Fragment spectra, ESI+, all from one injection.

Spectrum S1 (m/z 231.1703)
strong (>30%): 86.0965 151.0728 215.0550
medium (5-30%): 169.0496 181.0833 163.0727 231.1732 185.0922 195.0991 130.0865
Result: Ion C11H23N2O3+, likely [M+H]+ of C11H22N2O3; structure open. Much of the strong signal is not assigned to this ion. RT 0.6 min.

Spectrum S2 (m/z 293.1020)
strong (>30%): 257.0810 [C15H13O4+ loss of 2 H2O] 275.0916 [C15H15O5+ loss of H2O]
medium (5-30%): 229.0866 [C14H13O3+ loss of CH2O2 + H2O] 100.0758 136.0620 201.0913 [C13H13O2+ loss of C2H4O4] 288.0530 239.0707 [C15H11O3+ loss of 3 H2O] 258.0849 270.0429
Result: [M+H]+ of C15H16O6, probably Altenuene, COc1cc(O)c2c(c1)C1=CC(O)C(O)CC1(C)OC2=O. Estimated probability 0.90. RT 0.6 min.
Chance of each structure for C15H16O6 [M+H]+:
- Altenuene, COc1cc(O)c2c(c1)C1=CC(O)C(O)CC1(C)OC2=O: 90%
- other: 10%

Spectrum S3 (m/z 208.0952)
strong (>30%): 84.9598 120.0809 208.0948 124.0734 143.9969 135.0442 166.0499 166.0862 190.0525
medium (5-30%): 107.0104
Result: Tentative composition C9H15NNaO3+. Another ion of the same compound would help confirm this. RT 0.6 min.

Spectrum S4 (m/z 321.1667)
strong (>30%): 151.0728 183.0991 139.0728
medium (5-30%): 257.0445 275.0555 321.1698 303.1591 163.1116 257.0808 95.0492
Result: Tentative composition C13H25N2O7+. This spectrum alone may not be enough to confirm it. RT 0.7 min.

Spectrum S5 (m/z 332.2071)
strong (>30%): 169.0496 [C8H9O4+ loss of C8H21NO2] 291.0661 126.0551 269.0328 286.0596 268.0471 199.0968 [C10H15O4+ loss of C6H15NO2] 155.0703 [C8H11O3+ loss of C8H19NO3]
medium (5-30%): 243.0171 149.0602 [C9H9O2+ loss of C7H21NO4]
Result: Tentative composition C16H30NO6+. A better scan would help confirm this. Estimated probability 0.77. RT 0.7 min.

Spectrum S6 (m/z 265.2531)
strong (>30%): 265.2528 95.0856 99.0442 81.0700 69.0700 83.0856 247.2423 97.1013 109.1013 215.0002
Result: Precursor loses H2O to 247.2423. Fragments with one fitting formula: 109.1013 C8H13+, 97.1013 C7H13+, 95.0856 C7H11+, 83.0856 C6H11+, 81.0700 C6H9+, 69.0700 C5H9+. RT 0.6 min.

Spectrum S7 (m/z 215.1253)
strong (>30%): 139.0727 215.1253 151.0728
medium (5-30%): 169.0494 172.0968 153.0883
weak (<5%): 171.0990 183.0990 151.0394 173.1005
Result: [M+H]+ of C7H14N6O2; best candidate, uncertain: 2-N,4-N-bis(methoxymethyl)-1,3,5-triazine-2,4,6-triamine, COCNc1nc(N)nc(NCOC)n1. Likely class: Triazines. Estimated probability 0.66. RT 0.6 min.
Chance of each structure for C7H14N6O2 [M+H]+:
- 2-N,4-N-bis(methoxymethyl)-1,3,5-triazine-2,4,6-triamine, COCNc1nc(N)nc(NCOC)n1: 66%
- 2-N,2-N-bis(methoxymethyl)-1,3,5-triazine-2,4,6-triamine, COCN(COC)c1nc(N)nc(N)n1: 10%
- other: 24%

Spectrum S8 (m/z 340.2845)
strong (>30%): 340.2844 [precursor] 309.1285 298.2736 [C18H36NO2+ loss of C2H2O]
medium (5-30%): 95.0855 [C7H11+] 83.0856 [C6H11+] 60.0446 [C2H6NO+] 97.1013 [C7H13+] 276.9560 280.2632 [C18H34NO+ loss of C2H4O2] 69.0701 [C5H9+]
Result: Composition C20H38NO3+; not identified further. Estimated probability 1.00. RT 0.7 min.

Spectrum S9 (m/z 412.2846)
strong (>30%): 214.1075 182.1178 [C10H16NO2+] 412.2850 [precursor]
medium (5-30%): 394.2746 [C26H36NO2+ loss of H2O] 170.1176 [C9H16NO2+] 213.1641 [C16H21+ loss of C10H17NO3] 196.0966 [C10H14NO3+] 263.0622 225.1633 [C17H21+ loss of C9H17NO3] 231.1742 [C16H23O+ loss of C10H15NO2]
Result: Composition C26H38NO3+; not identified further. Likely class: Prenol lipids. Estimated probability 0.99. RT 0.7 min.

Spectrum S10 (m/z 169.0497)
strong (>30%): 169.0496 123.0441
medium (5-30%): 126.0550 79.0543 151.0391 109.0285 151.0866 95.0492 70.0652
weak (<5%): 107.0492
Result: Precursor loses H2O to 151.0391, CH2O2 to 123.0441, C2H4O2 to 109.0285, C2H2O3 to 95.0492. Fragments with one fitting formula: 123.0441 C7H7O2+, 109.0285 C6H5O2+, 107.0492 C7H7O+, 95.0492 C6H7O+, 79.0543 C6H7+. RT 0.6 min.

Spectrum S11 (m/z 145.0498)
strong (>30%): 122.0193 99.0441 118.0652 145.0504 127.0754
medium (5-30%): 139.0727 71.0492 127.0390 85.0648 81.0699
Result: Composition C6H9O4+; not identified further. RT 0.7 min.

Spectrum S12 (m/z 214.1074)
strong (>30%): 172.0968 [C8H14NO3+ loss of C2H2O] 151.0728
medium (5-30%): 214.1073 [precursor] 139.0728 163.0727 57.0702 [C4H9+ loss of C6H7NO4] 86.0964 [C5H12N+ loss of C5H4O4] 169.0494 [C8H9O4+ loss of C2H7N] 85.0648 [C5H9O+ loss of C5H7NO3] 195.0643
Result: Ion C10H16NO4+, likely [M+H]+ of C10H15NO4; structure open. Estimated probability 0.86. RT 0.6 min.

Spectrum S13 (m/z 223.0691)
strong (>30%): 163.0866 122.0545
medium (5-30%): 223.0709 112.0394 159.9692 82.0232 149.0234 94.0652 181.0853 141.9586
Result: Composition C8H12N2NaO4+; not identified further. Another ion of the same compound would help confirm this. RT 0.6 min.

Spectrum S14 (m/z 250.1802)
strong (>30%): 70.0652 [C4H8N+ loss of C11H16O2] 250.1802 [precursor] 96.0444 [C5H6NO+ loss of C10H18O] 151.0390 123.0441 [C7H7O2+ loss of C8H17N] 169.0495 243.0177 197.0283 225.0071 206.0337
Result: Ion C15H24NO2+, likely [M+H]+ of C15H23NO2; structure open. Estimated probability 0.83. RT 0.7 min.
Chance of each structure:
- 1-(2,3-dihydro-1H-pyrrol-1-yl)-2-methyldec-8-ene-1,3-dione, CC=CCCCCC(=O)C(C)C(=O)N1C=CCC1 as [M+H]+: 38%
- CC(O)CCCCCC(=O)C(C)C(=O)N1C=CCC1 as [M+H-H2O]+ (in silico): 5%
- other: 57%

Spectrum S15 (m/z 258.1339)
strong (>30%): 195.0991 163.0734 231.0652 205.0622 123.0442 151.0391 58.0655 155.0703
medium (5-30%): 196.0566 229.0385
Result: Composition C12H20NO5+; not identified further. A better scan would help confirm this. Much of the strong signal is not assigned to this ion. RT 0.9 min.

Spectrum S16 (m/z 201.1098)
strong (>30%): 151.0728 139.0728
medium (5-30%): 183.0997 [C6H11N6O+ loss of H2O] 169.0834 155.0816 102.0915 165.0913 183.0766 142.0500
weak (<5%): 155.0964
Result: Ion C6H13N6O2+, likely [M+H]+ of C6H12N6O2; structure open. A better scan would help confirm this. Estimated probability 0.75. RT 0.5 min.
Chance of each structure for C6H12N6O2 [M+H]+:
- COCNc1nc(N)nc(NCO)n1: 17%
- other: 83%

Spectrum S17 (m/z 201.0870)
strong (>30%): 155.0816 [C7H11N2O2+ loss of CH2O2] 183.0769 [C8H11N2O3+ loss of H2O] 139.0730
medium (5-30%): 139.0866 [C7H11N2O+ loss of CH2O3] 140.0703 [C7H10NO2+ loss of CH3NO2] 151.0728 102.0914 [C5H12NO+ loss of C3HNO3] 165.0912 127.0866 [C6H11N2O+ loss of C2H2O3] 86.0601 [C4H8NO+ loss of C4H5NO3]
Result: Ion C8H13N2O4+, likely [M+H]+ of C8H12N2O4; structure open. Estimated probability 0.76. RT 0.6 min.

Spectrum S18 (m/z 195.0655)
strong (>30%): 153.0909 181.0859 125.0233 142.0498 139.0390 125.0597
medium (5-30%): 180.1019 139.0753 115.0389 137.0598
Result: Ion C10H11O4+, likely [M+H]+ of C10H10O4; structure open. Much of the strong signal is not assigned to this ion. RT 0.5 min.

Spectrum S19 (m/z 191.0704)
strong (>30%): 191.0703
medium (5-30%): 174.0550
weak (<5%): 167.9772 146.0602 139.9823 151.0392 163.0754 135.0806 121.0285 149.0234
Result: Tentative composition C11H11O3+. A better scan would help confirm this. RT 0.7 min.

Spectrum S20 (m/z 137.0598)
strong (>30%): 120.0445 137.0597 [precursor] 81.0700 [C6H9+ loss of C2O2]
medium (5-30%): 109.0649 [C7H9O+ loss of CO] 91.0543 [C7H7+ loss of CH2O2] 119.0493 [C8H7O+ loss of H2O] 109.0285 [C6H5O2+ loss of C2H4] 55.0182 [C3H3O+ loss of C5H6O] 127.0390 79.0543 [C6H7+ loss of C2H2O2]
Result: Composition C8H9O2+; not identified further. Estimated probability 1.00. RT 0.9 min.

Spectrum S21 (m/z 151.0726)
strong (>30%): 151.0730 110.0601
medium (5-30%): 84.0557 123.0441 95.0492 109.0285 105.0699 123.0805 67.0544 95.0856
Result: Fragments with one fitting formula: 110.0601 C6H8NO+, 95.0856 C7H11+, 95.0492 C6H7O+, 84.0557 C3H6N3+, 67.0544 C5H7+. RT 0.6 min.

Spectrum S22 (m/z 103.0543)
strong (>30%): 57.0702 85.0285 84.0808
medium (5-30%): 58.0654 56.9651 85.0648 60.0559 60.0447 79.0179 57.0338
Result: No confident match or formula. RT 0.6 min.

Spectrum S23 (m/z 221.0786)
strong (>30%): 221.0793 [precursor] 120.0576 [C8H8O+•] 123.0442 [C7H7O2+ loss of C3H7NaO2] 175.0754 151.0391 [C8H7O3+ loss of C2H7NaO]
medium (5-30%): 123.1168 203.0699 80.0263 [C5H4O+•] 81.0700 [C6H9+ loss of C4H5NaO4] 155.0703 [C8H11O3+ loss of C2H3NaO]
Result: Tentative composition C10H14NaO4+. Estimated probability 0.56. RT 0.8 min.

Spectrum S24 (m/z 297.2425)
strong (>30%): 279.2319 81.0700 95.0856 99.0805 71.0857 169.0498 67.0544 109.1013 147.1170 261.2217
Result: Precursor loses H2O to 279.2319, 2 H2O to 261.2217. Fragments with one fitting formula: 109.1013 C8H13+, 99.0805 C6H11O+, 95.0856 C7H11+, 81.0700 C6H9+, 71.0857 C5H11+, 67.0544 C5H7+. RT 0.7 min.

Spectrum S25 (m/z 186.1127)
strong (>30%): 57.0702 [C4H9+ loss of C5H7NO3] 102.0914 [C5H12NO+ loss of C4H4O2] 102.0551 [C4H8NO2+ loss of C5H8O] 85.0285 [C4H5O2+ loss of C5H11NO]
medium (5-30%): 81.0700 [C6H9+ loss of C3H7NO3] 121.1013 140.0706 [C7H10NO2+ loss of C2H6O] 85.0648 [C5H9O+ loss of C4H7NO2] 151.0733 167.1067
Result: Ion C9H16NO3+, likely [M+H]+ of C9H15NO3; structure open. Estimated probability 0.83. RT 0.5 min.
Chance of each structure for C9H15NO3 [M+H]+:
- CC(=O)CC(=O)NC(=O)CC(C)C (in silico): 7%
- 2-methyl-N-(3-oxobutanoyl)butanamide, CCC(C)C(=O)NC(=O)CC(C)=O: 6%
- N-(3-oxobutanoyl)pentanamide, CCCCC(=O)NC(=O)CC(C)=O: 4%
- other: 83%

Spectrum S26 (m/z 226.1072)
strong (>30%): 70.0652 [C4H8N+ loss of C7H8O4] 226.1060 [precursor] 151.0729 190.0980 180.1018 [C10H14NO2+ loss of CH2O2] 209.0927 184.0969 [C9H14NO3+ loss of C2H2O] 208.1082 165.0889 116.0707 [C5H10NO2+ loss of C6H6O2]
Result: Tentative composition C11H16NO4+. Estimated probability 0.88. RT 0.6 min.

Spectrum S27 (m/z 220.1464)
strong (>30%): 220.1467 [precursor] 120.0576 [C5H11ClN+ loss of C6H12O]
medium (5-30%): 80.0262 [C2H7ClN+ loss of C9H16O] 175.0753 123.1169 [C9H15+ loss of C2H8ClNO] 203.0695
weak (<5%): 123.0443 85.0648 [C5H9O+ loss of C6H14ClN] 57.0702 [C4H9+ loss of C7H14ClNO] 81.0700 [C6H9+ loss of C5H14ClNO]
Result: Ion C11H23ClNO+, likely [M+H]+ of C11H22ClNO; structure open. Estimated probability 0.81. RT 0.7 min.
Chance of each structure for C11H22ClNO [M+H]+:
- CC1(C)CC(O)CC(C)(C)N1CCCl (in silico): 21%
- other: 79%

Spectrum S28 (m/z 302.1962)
strong (>30%): 102.0914 [C5H12NO+] 302.1963 [precursor]
medium (5-30%): 123.1169 [C9H15+ loss of C6H13NO5] 169.0496 62.0603 [C2H8NO+] 81.0699 [C6H9+]
weak (<5%): 128.1071 261.0758 155.0704 125.0597
Result: [M+H]+ of C15H27NO5; best candidate, uncertain: CC1(C)CC(OC(=O)CCC(=O)O)CC(C)(C)N1CCO. Estimated probability 0.64. RT 0.7 min.
Chance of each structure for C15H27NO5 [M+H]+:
- CC1(C)CC(OC(=O)CCC(=O)O)CC(C)(C)N1CCO: 64%
- CC1(C)CC(O)CC(C)(C)N1CCOC(=O)CCC(=O)O: 5%
- CCON1C(C)(C)CC(OC(=O)CCC(=O)O)CC1(C)C: 4%
- CC(O)N1C(C)(C)CC(OC(=O)CCC(=O)O)CC1(C)C: 3%
- other: 24%

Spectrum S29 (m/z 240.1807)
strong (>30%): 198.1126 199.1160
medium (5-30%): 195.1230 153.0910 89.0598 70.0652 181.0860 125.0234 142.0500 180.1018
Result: Tentative composition C10H26NO5+. A better scan would help confirm this. Much of the strong signal is not assigned to this ion. RT 0.6 min.

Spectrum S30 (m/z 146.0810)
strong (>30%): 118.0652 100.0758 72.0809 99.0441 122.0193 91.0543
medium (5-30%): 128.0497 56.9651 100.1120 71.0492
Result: Ion C6H12NO3+, likely [M+H]+ of C6H11NO3; structure open. RT 0.7 min.

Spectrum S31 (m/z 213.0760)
strong (>30%): 151.0730 172.0968 195.0653 [C10H11O4+ loss of H2O] 153.0546 [C8H9O3+ loss of C2H4O2] 149.0598 [C9H9O2+ loss of CH2O2 + H2O] 125.0598 [C7H9O2+ loss of C3H4O3] 57.0702 [C4H9+ loss of C6H4O5] 213.0759 [precursor] 163.0727 135.0441 [C8H7O2+ loss of C2H6O3]
Result: Ion C10H13O5+, likely [M+H]+ of C10H12O5; structure open. Estimated probability 0.77. RT 0.8 min.

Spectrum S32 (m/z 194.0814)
strong (>30%): 178.0858 137.0599 [C8H9O2+ loss of C2H3NO] 81.0700 [C6H9+ loss of C4H3NO3] 109.0649 [C7H9O+ loss of C3H3NO2] 150.0914 [C9H12NO+ loss of CO2]
medium (5-30%): 113.9638 133.0651 [C9H9O+ loss of CH3NO2] 89.0598 [C4H9O2+ loss of C6H3NO] 151.0755 [C9H11O2+ loss of HNCO] 122.0965 [C8H12N+ loss of C2O3]
Result: Composition C10H12NO3+; not identified further. Estimated probability 0.96. RT 0.6 min.

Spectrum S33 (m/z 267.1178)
strong (>30%): 205.0809 [C6H10N6NaO+ loss of C2H6O2]
medium (5-30%): 136.0619 [C5H6N5+ loss of C3H10NNaO3] 70.0653 [C4H8N+ loss of C4H8N5NaO3] 237.1072 [C7H14N6NaO2+ loss of CH2O] 141.0659 [C6H9N2O2+ loss of C2H7N4NaO]
weak (<5%): 173.0547 206.0843 267.1173 [precursor] 95.0856 86.0600
Result: Ion C8H16N6NaO3+, likely [M+Na]+ of C8H16N6O3; structure open. Estimated probability 0.77. RT 0.6 min.
Chance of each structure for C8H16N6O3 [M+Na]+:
- COCN(COC)c1nc(N)nc(NCO)n1: 47%
- COCNc1nc(NCO)nc(NCOC)n1: 10%
- COCNc1nc(N)nc(N(CO)COC)n1: 5%
- other: 38%

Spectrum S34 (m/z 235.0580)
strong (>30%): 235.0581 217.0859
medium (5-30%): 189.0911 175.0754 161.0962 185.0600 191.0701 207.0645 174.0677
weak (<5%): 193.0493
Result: Tentative composition C10H12NaO5+. Another ion of the same compound would help confirm this. RT 0.6 min.

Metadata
Sample origin: Alternaria
Instrument: Q Exactive
This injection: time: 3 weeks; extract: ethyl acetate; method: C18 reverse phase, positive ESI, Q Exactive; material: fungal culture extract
Study: Chemical and Genetic Fungal Diversity
Keywords: LCMS, ALTERNARIA
